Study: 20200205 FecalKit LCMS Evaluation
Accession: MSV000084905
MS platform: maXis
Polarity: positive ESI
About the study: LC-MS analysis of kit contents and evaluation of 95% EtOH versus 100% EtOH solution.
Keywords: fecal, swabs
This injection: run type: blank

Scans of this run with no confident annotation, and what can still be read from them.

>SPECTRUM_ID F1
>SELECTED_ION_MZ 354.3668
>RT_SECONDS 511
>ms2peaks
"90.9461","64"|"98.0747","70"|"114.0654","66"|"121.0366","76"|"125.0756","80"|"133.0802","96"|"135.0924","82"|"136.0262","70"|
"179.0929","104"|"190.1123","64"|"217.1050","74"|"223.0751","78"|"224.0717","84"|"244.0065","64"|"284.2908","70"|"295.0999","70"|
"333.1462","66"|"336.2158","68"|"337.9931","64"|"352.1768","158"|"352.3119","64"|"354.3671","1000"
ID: Fragments with one fitting formula: 114.0654 C4H8N3O+. Formula: undetermined. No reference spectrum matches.

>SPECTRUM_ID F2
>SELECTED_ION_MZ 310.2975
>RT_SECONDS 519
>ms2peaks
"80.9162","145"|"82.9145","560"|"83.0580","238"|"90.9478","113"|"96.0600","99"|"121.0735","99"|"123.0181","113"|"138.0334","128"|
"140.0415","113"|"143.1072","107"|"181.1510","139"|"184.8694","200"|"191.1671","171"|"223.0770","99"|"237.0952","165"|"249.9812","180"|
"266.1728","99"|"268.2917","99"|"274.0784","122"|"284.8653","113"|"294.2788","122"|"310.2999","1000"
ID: Formula: undetermined. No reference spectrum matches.

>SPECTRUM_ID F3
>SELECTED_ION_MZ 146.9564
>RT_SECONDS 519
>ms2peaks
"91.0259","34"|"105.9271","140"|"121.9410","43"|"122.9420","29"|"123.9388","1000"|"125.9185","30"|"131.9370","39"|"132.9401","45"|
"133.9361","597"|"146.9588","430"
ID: Likely inorganic or metal-containing ion.

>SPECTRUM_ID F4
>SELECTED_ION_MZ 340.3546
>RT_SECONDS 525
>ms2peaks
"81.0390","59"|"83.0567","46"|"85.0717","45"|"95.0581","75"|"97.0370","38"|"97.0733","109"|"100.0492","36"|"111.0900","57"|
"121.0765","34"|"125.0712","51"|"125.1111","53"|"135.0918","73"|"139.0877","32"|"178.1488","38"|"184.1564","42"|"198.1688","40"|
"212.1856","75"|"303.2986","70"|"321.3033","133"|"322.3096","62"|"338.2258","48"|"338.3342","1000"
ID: Fragments with one fitting formula: 135.0918 C8H11N2+, 125.0712 C6H9N2O+. Formula: undetermined. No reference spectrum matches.

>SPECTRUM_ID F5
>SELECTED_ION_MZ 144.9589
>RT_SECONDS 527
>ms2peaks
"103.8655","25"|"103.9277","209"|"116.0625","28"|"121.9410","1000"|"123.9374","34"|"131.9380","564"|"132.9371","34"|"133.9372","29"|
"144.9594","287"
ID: Likely inorganic or metal-containing ion.

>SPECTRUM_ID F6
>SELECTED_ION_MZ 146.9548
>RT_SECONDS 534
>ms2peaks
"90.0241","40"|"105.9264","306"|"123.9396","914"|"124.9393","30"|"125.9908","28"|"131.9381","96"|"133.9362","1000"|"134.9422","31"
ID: Likely inorganic or metal-containing ion.

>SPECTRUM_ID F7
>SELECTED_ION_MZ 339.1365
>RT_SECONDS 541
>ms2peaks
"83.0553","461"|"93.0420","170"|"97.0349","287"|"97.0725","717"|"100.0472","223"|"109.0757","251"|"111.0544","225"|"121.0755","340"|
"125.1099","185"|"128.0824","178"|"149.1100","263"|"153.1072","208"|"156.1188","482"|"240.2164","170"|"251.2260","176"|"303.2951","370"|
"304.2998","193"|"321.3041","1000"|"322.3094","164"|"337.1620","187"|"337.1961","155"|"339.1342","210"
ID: Fragments with one fitting formula: 121.0755 C7H9N2+, 109.0757 C6H9N2+. Formula: undetermined. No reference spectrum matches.

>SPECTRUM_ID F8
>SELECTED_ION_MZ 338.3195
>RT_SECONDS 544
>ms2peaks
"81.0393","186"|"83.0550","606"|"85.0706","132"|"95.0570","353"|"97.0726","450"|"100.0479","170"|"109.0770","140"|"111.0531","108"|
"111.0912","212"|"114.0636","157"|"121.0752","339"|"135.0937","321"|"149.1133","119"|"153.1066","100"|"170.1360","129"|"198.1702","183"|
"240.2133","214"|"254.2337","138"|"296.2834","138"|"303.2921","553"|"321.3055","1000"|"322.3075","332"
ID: Fragments with one fitting formula: 121.0752 C7H9N2+, 111.0912 C6H11N2+. Formula: undetermined. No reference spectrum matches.

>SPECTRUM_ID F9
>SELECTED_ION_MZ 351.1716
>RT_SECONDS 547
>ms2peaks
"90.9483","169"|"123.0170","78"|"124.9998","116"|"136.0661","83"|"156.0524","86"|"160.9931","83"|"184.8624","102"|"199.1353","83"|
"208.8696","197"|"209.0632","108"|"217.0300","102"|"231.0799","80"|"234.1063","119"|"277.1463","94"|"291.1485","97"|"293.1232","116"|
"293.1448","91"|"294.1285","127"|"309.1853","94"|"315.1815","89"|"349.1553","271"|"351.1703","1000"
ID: Ion formula probably C21H23N2O3+.

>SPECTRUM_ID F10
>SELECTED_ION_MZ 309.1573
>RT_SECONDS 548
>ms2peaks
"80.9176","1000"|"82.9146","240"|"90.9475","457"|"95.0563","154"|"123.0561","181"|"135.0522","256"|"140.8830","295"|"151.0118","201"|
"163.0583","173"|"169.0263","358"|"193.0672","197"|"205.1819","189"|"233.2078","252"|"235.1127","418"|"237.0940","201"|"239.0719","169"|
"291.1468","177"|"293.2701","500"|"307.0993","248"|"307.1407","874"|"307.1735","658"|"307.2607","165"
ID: Formula: undetermined. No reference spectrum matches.

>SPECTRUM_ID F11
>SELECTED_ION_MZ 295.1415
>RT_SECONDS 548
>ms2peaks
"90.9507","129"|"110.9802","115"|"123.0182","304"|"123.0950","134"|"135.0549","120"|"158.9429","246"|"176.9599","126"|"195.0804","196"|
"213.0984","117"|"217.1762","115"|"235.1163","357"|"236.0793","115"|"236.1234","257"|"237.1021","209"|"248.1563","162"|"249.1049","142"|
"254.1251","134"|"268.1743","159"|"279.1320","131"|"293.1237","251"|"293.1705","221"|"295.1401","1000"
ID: Fragments with one fitting formula: 123.0182 C5H3N2O2+. Formula: undetermined. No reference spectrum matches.

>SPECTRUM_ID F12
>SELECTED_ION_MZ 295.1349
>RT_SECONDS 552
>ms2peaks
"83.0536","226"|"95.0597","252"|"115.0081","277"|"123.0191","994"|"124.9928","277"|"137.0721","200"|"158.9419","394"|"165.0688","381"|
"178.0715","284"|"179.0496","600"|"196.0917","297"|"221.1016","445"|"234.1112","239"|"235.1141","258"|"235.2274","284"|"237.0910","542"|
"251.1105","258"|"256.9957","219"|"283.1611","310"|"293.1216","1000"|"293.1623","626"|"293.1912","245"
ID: Fragments with one fitting formula: 95.0597 C5H7N2+. Formula: undetermined. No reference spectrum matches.

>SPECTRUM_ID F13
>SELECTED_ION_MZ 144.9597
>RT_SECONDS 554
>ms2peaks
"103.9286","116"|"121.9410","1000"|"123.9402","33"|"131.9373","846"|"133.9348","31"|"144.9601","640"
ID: Likely inorganic or metal-containing ion.

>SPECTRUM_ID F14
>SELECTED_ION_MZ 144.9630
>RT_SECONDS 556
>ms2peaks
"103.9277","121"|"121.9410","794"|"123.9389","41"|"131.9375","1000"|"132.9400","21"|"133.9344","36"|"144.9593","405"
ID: Likely inorganic or metal-containing ion.

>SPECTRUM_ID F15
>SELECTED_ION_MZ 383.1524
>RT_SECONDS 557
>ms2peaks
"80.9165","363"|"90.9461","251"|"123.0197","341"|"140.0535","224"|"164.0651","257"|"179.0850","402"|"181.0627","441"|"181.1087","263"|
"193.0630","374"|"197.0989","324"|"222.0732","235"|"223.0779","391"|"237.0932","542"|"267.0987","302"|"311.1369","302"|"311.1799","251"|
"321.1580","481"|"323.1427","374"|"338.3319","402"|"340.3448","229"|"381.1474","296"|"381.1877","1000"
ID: Losses from the precursor: C6H10O4 to 237.0932. Formula: undetermined. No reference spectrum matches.

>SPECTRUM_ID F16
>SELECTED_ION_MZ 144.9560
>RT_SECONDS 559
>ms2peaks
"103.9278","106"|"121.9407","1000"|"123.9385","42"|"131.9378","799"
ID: Likely inorganic or metal-containing ion.

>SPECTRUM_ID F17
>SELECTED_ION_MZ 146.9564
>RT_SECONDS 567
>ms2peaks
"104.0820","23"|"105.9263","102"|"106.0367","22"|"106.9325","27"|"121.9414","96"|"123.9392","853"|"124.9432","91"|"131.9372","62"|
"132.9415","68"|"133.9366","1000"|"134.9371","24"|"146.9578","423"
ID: Likely inorganic or metal-containing ion.

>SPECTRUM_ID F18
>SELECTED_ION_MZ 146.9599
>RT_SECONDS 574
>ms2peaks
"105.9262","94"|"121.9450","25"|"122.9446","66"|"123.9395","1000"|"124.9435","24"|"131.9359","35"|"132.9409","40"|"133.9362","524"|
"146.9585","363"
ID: Likely inorganic or metal-containing ion.

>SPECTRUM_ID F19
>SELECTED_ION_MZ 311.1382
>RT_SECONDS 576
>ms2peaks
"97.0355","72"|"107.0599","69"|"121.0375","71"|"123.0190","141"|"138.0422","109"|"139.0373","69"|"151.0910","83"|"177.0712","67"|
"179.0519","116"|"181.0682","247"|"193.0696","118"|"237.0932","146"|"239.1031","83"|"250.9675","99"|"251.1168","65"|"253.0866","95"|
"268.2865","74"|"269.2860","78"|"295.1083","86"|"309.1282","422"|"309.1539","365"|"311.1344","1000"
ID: Losses from the precursor: C2H4O2 to 251.1168. Fragments with one fitting formula: 123.0190 C5H3N2O2+, 107.0599 C6H7N2+. Formula: undetermined. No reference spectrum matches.

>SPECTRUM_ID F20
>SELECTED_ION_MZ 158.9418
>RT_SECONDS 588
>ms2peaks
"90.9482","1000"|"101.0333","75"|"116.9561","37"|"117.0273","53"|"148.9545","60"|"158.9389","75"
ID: Likely inorganic or metal-containing ion.

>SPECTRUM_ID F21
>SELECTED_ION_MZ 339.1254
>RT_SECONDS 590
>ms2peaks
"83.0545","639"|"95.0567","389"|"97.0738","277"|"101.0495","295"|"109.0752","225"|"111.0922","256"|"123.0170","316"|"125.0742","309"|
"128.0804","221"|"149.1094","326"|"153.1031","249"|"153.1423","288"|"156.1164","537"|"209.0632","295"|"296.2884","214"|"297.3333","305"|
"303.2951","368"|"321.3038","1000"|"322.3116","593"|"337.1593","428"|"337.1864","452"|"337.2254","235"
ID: Fragments with one fitting formula: 111.0922 C6H11N2+, 109.0752 C6H9N2+. Formula: undetermined. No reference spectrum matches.

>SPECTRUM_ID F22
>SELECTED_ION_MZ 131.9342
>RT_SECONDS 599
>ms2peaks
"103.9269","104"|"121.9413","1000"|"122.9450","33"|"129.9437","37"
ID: Likely inorganic or metal-containing ion. This scan alone may not settle the call.
